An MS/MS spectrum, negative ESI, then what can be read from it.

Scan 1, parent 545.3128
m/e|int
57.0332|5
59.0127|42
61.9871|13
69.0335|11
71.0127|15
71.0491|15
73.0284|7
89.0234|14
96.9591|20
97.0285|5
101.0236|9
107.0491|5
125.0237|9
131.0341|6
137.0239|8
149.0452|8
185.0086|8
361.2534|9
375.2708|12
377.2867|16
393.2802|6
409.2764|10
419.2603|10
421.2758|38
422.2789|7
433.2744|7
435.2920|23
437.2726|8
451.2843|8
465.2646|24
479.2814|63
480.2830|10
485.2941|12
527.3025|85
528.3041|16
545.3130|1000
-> Candidate ion formulas, none certain: C32H41N4O4- 0.41. Precursor loses H2O to 527.3025. Energy setting: 27.5.
